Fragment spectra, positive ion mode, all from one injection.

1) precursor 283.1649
strong (>30%): 89.061 149.073 [C8H9N2O+ (loss of C6H14O3)] 167.084 [C8H11N2O2+ (loss of C6H12O2)] 207.117
medium (5-30%): 87.046 [C4H7O2+ (loss of C10H16N2O2)] 103.077 [C5H11O2+ (loss of C9H12N2O2)] 117.093 [C6H13O2+ (loss of C8H10N2O2)] 123.094 [C7H11N2+ (loss of C7H12O4)] 131.072 [C6H11O3+ (loss of C8H12N2O)] 133.088 150.075 174.000 177.112 239.153
-> Best ion formula, uncertain: C14H23N2O4+. Confidence 0.53. Retention time: 1.9 min.

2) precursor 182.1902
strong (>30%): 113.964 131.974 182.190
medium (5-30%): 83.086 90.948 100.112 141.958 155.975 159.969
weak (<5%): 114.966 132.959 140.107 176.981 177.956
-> Ion formula C12H24N+; adduct and structure open. Much of the strong signal is not assigned to this ion. Retention time: 2.0 min.

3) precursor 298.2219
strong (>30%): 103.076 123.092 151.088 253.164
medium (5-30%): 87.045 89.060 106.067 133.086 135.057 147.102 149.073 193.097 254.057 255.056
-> Precursor loses C2H7N to 253.164. Low-mass fragments fit 89.060 C4H9O2+, 87.045 C4H7O2+. Retention time: 2.0 min.

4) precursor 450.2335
strong (>30%): 155.070 433.206 [C20H33O10+ (loss of NH3)]
medium (5-30%): 83.050 [C5H7O+] 111.044 [C6H7O2+] 156.073 173.081 [C8H13O4+] 217.107 [C10H17O5+] 389.180 [C18H29O9+ (loss of C2H7NO)] 434.210
weak (<5%): 83.087 127.077 129.056 174.086 433.150
-> [M+NH4]+ of C20H32O10, probably 1,4,7,14,17,20-hexaoxacyclohexacosane-8,13,21,26-tetrone, O=C1CCCCC(=O)OCCOCCOC(=O)CCCCC(=O)OCCOCCO1. Class: Carboxylic acids and derivatives. Confidence 0.74. Retention time: 2.0 min.
Possible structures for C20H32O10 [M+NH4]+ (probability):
  1,4,7,14,17,20-hexaoxacyclohexacosane-8,13,21,26-tetrone, O=C1CCCCC(=O)OCCOCCOC(=O)CCCCC(=O)OCCOCCO1: 74%
  not listed: 26%

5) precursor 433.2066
strong (>30%): 155.070 433.206 [C20H33O10+ precursor]
medium (5-30%): 83.050 [C5H7O+] 111.044 [C6H7O2+] 127.075 [C7H11O2+] 156.073 173.081 [C8H13O4+] 217.107 [C10H17O5+] 389.180 [C18H29O9+ (loss of C2H4O)]
weak (<5%): 113.060 129.055 [C6H9O3+] 174.084 261.133 390.184
-> [M+H]+ of C20H32O10; best candidate, uncertain: 1,4,7,14,17,20-hexaoxacyclohexacosane-8,13,21,26-tetrone, O=C1CCCCC(=O)OCCOCCOC(=O)CCCCC(=O)OCCOCCO1. Class: Carboxylic acids and derivatives. Confidence 0.67. Retention time: 2.0 min.
Possible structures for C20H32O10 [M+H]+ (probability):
  1,4,7,14,17,20-hexaoxacyclohexacosane-8,13,21,26-tetrone, O=C1CCCCC(=O)OCCOCCOC(=O)CCCCC(=O)OCCOCCO1: 67%
  not listed: 33%

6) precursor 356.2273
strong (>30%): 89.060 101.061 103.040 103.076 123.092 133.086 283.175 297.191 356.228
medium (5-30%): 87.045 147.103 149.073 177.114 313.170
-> Low-mass fragments fit 89.060 C4H9O2+, 87.045 C4H7O2+. Ranked ion formulas (unconfirmed): C15H34NO8+ 0.32. Retention time: 2.0 min.

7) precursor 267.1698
strong (>30%): 149.071 [C8H9N2O+ (loss of C6H14O2)] 167.081 [C8H11N2O2+ (loss of C6H12O)]
medium (5-30%): 83.086 [C6H11+ (loss of C8H12N2O3)] 168.085
weak (<5%): 84.089 106.065 [C7H8N+ (loss of C7H15NO3)] 123.092 124.076 150.075 193.097 249.159
-> Best ion formula, uncertain: C14H23N2O3+. Confidence 0.86. Retention time: 2.0 min.

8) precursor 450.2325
strong (>30%): 155.070 433.206 [C20H33O10+ (loss of NH3)]
medium (5-30%): 111.044 [C6H7O2+] 156.076 173.083 [C8H13O4+] 184.087 217.107 [C10H17O5+] 389.180 [C18H29O9+ (loss of C2H7NO)] 434.211
weak (<5%): 83.050 127.077 [C7H11O2+] 129.056 [C6H9O3+] 435.220
-> [M+NH4]+ of C20H32O10, probably 1,4,7,14,17,20-hexaoxacyclohexacosane-8,13,21,26-tetrone, O=C1CCCCC(=O)OCCOCCOC(=O)CCCCC(=O)OCCOCCO1. Class: Carboxylic acids and derivatives. Confidence 0.74. Retention time: 2.1 min.
Possible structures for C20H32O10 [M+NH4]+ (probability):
  1,4,7,14,17,20-hexaoxacyclohexacosane-8,13,21,26-tetrone, O=C1CCCCC(=O)OCCOCCOC(=O)CCCCC(=O)OCCOCCO1: 74%
  not listed: 26%

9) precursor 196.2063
strong (>30%): 196.206 [C13H26N+ precursor]
medium (5-30%): 83.086 [C6H11+ (loss of C7H15N)] 114.128 [C7H16N+ (loss of C6H10)] 174.985
weak (<5%): 89.061 109.066 115.132 126.093 131.976 149.072 149.963 172.955 190.966 192.951
-> [M+H]+ of C13H25N; a weak lead is N,N-Dicyclohexylmethylamine, CN(C1CCCCC1)C1CCCCC1 or something close to it. Confidence 0.59. Retention time: 2.1 min.
Possible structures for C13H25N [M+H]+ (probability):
  N,N-Dicyclohexylmethylamine, CN(C1CCCCC1)C1CCCCC1: 47%
  CCC=CCCCNC1CCCCC1 (in silico): 4%
  not listed: 49%

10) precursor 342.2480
strong (>30%): 89.060 [C4H9O2+] 103.076 [C5H11O2+] 133.086 147.101 [C7H15O3+ (loss of C8H21NO4)] 297.190 [C13H29O7+ (loss of C2H7N)] 342.248 [C15H36NO7+ precursor]
medium (5-30%): 104.080 177.112 [C8H17O4+ (loss of C7H19NO3)] 298.194
weak (<5%): 134.091 148.107 209.138 [C9H21O5+ (loss of C6H15NO2)] 253.169 297.143
-> Likely formula C15H32O7 ([M+NH4]+, ion C15H36NO7+). A better scan would help confirm this. Confidence 0.71. Retention time: 2.1 min.

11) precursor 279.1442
strong (>30%): 88.076 155.070 173.081 [C8H13O4+ (loss of C4H10O3)] 261.133 [C12H21O6+ (loss of H2O)]
medium (5-30%): 87.045 [C4H7O2+ (loss of C8H16O5)] 89.060 [C4H9O2+ (loss of C8H14O5)] 101.061 [C5H9O2+ (loss of C7H14O5)] 111.044 [C6H7O2+ (loss of C6H16O5)] 129.055 [C6H9O3+ (loss of C6H14O4)] 149.023 [C8H5O3+ (loss of C4H18O4)] 156.073 192.076 217.107 [C10H17O5+ (loss of C2H6O2)] 219.080
-> Ion formula C12H23O7+; adduct and structure open. Confidence 1.00. Retention time: 2.1 min.

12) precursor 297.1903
strong (>30%): 89.060 [C4H9O2+] 103.076 [C5H11O2+ (loss of C8H18O5)] 133.086
medium (5-30%): 104.079 147.101 [C7H15O3+ (loss of C6H14O4)] 149.071 177.112 [C8H17O4+ (loss of C5H12O3)]
weak (<5%): 87.044 90.063 107.070 134.089 192.076 297.190 [C13H29O7+ precursor]
-> [M+H]+ of C13H28O7; a weak lead is hexaethylene glycol monomethyl ether, COCCOCCOCCOCCOCCOCCO or something close to it. Class: Organooxygen compounds. Confidence 0.52. Retention time: 2.1 min.
Possible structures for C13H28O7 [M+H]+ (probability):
  hexaethylene glycol monomethyl ether, COCCOCCOCCOCCOCCOCCO: 45%
  not listed: 55%

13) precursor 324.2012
strong (>30%): 87.046 [C4H7O2+] 88.076 89.060 [C4H9O2+] 103.039 [C4H7O3+] 103.077 [C5H11O2+] 111.044 [C6H7O2+] 117.055 [C5H9O3+] 155.070 173.081 [C8H13O4+ (loss of C6H17NO3)] 217.110 261.133 [C12H21O6+ (loss of C2H9NO)]
medium (5-30%): 133.088 149.073 218.114
-> Ion formula C14H30NO7+; adduct and structure open. Confidence 0.95. Retention time: 2.1 min.

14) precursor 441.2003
strong (>30%): 441.200 [C23H26N6NaO2+ precursor]
medium (5-30%): 319.116 [C16H16N4NaO2+ (loss of C7H10N2)]
weak (<5%): 103.076 [C5H11O2+] 116.941 130.160 149.128 [C6H17N2O2+] 182.174 238.780 320.123 [C22H14N3+ (loss of CH12N3NaO2)] 346.080 423.370
-> [M+Na]+ of C23H26N6O2; a weak lead is Cc1ccc(NC(=O)NC(C)c2ccccn2)cc1NC(=O)NC(C)c1ccccn1 or something close to it. Class: Benzene and substituted derivatives. This ion alone may not settle the call. Confidence 0.50. Retention time: 2.1 min.

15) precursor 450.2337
strong (>30%): 155.070 433.207 [C20H33O10+ (loss of NH3)]
medium (5-30%): 111.044 [C6H7O2+] 156.074 173.081 [C8H13O4+] 217.107 [C10H17O5+] 389.181 [C18H29O9+ (loss of C2H7NO)] 434.210
weak (<5%): 83.050 [C5H7O+] 127.077 [C7H11O2+] 129.056 [C6H9O3+] 390.189 433.150 435.221
-> [M+NH4]+ of C20H32O10, probably 1,4,7,14,17,20-hexaoxacyclohexacosane-8,13,21,26-tetrone, O=C1CCCCC(=O)OCCOCCOC(=O)CCCCC(=O)OCCOCCO1. Class: Carboxylic acids and derivatives. Confidence 0.74. Retention time: 2.2 min.
Possible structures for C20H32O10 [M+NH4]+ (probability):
  1,4,7,14,17,20-hexaoxacyclohexacosane-8,13,21,26-tetrone, O=C1CCCCC(=O)OCCOCCOC(=O)CCCCC(=O)OCCOCCO1: 74%
  not listed: 26%

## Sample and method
Sample origin: Homo sapiens
Instrument: Q Exactive
Study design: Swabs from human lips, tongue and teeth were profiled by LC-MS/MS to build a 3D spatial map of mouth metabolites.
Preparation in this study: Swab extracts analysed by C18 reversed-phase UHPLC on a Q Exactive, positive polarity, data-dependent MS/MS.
Material: mouth swab
Method: C18 RP-UHPLC, Q Exactive, positive mode
Dataset: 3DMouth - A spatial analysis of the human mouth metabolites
